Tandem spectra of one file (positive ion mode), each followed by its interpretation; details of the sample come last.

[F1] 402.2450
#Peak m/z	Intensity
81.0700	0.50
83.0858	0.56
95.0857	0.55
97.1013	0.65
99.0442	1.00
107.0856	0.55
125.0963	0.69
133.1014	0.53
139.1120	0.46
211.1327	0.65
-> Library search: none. No formula scored well. Fragments with one fitting formula: 139.1120 C9H15O+, 133.1014 C10H13+, 125.0963 C8H13O+, 107.0856 C8H11+, 99.0442 C5H7O2+, 97.1013 C7H13+, 95.0857 C7H11+, 83.0858 C6H11+, 81.0700 C6H9+. It comes off at 4.0 min.

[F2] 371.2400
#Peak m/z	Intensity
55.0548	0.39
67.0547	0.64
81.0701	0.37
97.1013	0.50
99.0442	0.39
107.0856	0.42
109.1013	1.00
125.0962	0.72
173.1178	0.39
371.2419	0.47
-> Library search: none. No formula scored well. Fragments with one fitting formula: 173.1178 C9H17O3+, 109.1013 C8H13+, 107.0856 C8H11+, 99.0442 C5H7O2+, 97.1013 C7H13+, 81.0701 C6H9+, 67.0547 C5H7+, 55.0548 C4H7+. It comes off at 4.0 min.

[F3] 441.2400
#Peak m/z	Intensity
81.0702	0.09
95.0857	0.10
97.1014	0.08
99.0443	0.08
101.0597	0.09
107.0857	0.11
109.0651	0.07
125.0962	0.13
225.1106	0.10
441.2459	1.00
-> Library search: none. No formula scored well. Fragments with one fitting formula: 109.0651 C7H9O+, 107.0857 C8H11+, 99.0443 C5H7O2+, 97.1014 C7H13+, 95.0857 C7H11+, 81.0702 C6H9+. It comes off at 4.0 min.

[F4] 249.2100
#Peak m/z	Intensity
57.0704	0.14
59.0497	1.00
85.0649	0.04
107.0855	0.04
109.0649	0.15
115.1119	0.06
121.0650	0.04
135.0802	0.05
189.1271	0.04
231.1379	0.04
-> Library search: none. No formula scored well. Fragments with one fitting formula: 57.0704 C4H9+. It comes off at 4.0 min.

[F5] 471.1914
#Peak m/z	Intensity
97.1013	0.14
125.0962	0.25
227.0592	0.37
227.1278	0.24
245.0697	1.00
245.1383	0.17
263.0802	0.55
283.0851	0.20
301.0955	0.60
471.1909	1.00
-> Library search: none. Formula candidates: C28H27N2O5+ (score 0.25, explains 96%). Fragments with one fitting formula: 97.1013 C7H13+. It comes off at 4.0 min.

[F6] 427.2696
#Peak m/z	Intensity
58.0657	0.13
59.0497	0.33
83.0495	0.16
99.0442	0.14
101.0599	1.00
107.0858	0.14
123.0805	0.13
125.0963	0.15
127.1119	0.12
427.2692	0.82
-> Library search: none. No formula scored well. Fragments with one fitting formula: 125.0963 C8H13O+, 107.0858 C8H11+, 101.0599 C5H9O2+, 99.0442 C5H7O2+, 83.0495 C5H7O+, 59.0497 C3H7O+, 58.0657 C3H8N+. It comes off at 4.0 min.

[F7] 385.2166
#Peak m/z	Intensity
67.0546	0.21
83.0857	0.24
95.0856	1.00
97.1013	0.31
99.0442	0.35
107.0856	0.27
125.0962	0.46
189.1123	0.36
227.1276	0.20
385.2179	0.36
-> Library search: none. Formula candidates: C19H33N2O4S+ (score 0.17, explains 97%). Fragments with one fitting formula: 107.0856 C8H11+, 97.1013 C7H13+, 95.0856 C7H11+, 83.0857 C6H11+, 67.0546 C5H7+. It comes off at 4.0 min.

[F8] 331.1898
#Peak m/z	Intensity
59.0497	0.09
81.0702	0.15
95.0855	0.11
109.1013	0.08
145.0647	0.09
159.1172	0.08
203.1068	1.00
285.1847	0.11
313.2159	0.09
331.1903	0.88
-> [M+H]+ of C20H26O4; best candidate, uncertain: 15-Hydroxy-7-oxodehydroabietic acid, CC(C)(O)c1ccc2c(c1)C(=O)CC1C(C)(C(=O)O)CCCC21C. Estimated probability 0.57. It comes off at 4.0 min.
Possible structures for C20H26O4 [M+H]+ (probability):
  15-Hydroxy-7-oxodehydroabietic acid, CC(C)(O)c1ccc2c(c1)C(=O)CC1C(C)(C(=O)O)CCCC21C: 57%
  other: 43%
Peaks:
  59.0497: C3H7O+
  81.0702: C6H9+
  95.0855: C7H11+
  109.1013: C8H13+
  145.0647: C10H9O+ loss of C10H18O3
  159.1172: C12H15+ loss of C8H12O4
  203.1068: C13H15O2+ loss of C7H12O2
  285.1847: C19H25O2+ loss of CH2O2
  331.1903: C20H27O4+ precursor

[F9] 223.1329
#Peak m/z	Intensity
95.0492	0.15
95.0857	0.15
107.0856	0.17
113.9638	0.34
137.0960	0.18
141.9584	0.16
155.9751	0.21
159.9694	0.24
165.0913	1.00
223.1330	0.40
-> C13H19O3+; most likely C13H18O3 as [M+H]+. No structure assigned. Estimated probability 0.82. It comes off at 4.0 min.
Peaks:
  95.0492: C6H7O+ loss of C7H12O2
  95.0857: C7H11+ loss of C6H8O3
  107.0856: C8H11+ loss of C5H8O3
  137.0960: C9H13O+ loss of C4H6O2
  165.0913: C10H13O2+ loss of C3H6O
  223.1330: C13H19O3+ precursor

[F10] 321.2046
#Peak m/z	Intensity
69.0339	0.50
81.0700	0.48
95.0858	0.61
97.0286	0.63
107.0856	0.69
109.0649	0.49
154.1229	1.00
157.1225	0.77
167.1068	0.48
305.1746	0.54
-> C19H29O4+; most likely C19H28O4 as [M+H]+. No structure assigned. Estimated probability 0.73. It comes off at 4.1 min.
Peaks:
  69.0339: C4H5O+
  81.0700: C6H9+
  95.0858: C7H11+
  97.0286: C5H5O2+
  107.0856: C8H11+
  109.0649: C7H9O+
  157.1225: C9H17O2+ loss of C10H12O2
  167.1068: C10H15O2+ loss of C9H14O2
  305.1746: C18H25O4+ loss of CH4

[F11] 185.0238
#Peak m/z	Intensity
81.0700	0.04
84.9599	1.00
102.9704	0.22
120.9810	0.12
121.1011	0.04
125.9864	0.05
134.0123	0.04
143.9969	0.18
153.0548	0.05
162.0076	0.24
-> Reads as calcium adduct ion (CaC5H9N2O3+). Estimated probability 0.93. It comes off at 4.0 min.

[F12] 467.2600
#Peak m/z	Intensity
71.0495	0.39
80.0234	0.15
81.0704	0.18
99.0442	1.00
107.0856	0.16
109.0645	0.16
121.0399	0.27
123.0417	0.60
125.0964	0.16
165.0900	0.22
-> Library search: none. No formula scored well. Fragments with one fitting formula: 125.0964 C8H13O+, 107.0856 C8H11+, 81.0704 C6H9+, 71.0495 C4H7O+. It comes off at 4.0 min.

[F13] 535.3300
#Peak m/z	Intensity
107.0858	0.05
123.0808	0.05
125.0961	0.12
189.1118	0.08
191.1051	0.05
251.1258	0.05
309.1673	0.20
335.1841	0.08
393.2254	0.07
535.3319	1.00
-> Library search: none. No formula scored well. Fragments with one fitting formula: 123.0808 C8H11O+, 107.0858 C8H11+. It comes off at 4.0 min.

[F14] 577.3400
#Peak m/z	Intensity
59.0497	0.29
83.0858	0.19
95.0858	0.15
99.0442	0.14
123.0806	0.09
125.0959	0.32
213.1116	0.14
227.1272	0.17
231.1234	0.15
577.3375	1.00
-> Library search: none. Formula candidates: C32H49O9+ (score 0.17, explains 100%); C29H53O9S+ (score 0.13, explains 100%). Fragments with one fitting formula: 95.0858 C7H11+, 83.0858 C6H11+, 59.0497 C3H7O+. It comes off at 4.0 min.

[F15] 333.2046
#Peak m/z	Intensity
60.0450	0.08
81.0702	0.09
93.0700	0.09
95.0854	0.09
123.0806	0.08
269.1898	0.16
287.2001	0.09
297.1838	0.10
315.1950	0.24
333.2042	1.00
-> Ion formula probably C20H29O4+. Estimated probability 0.82. It comes off at 3.9 min.
Peaks:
  81.0702: C6H9+
  93.0700: C7H9+
  95.0854: C7H11+
  123.0806: C8H11O+
  269.1898: C19H25O+ loss of CH2O2 + H2O
  287.2001: C19H27O2+ loss of CH2O2
  297.1838: C20H25O2+ loss of 2 H2O
  315.1950: C20H27O3+ loss of H2O
  333.2042: C20H29O4+ precursor

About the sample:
Source: Homo sapiens
Acquired on: Q Exactive
Preparation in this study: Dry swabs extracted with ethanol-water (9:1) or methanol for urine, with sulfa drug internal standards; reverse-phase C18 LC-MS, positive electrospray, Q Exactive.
Run details: material: arm skin; method: C18 positive ESI, Q Exactive; extract: ethanol-water (9:1); clinical group: healthy
Data set: Amerindians UrbanizationGradient
Keywords: feces, urine, skin, urban
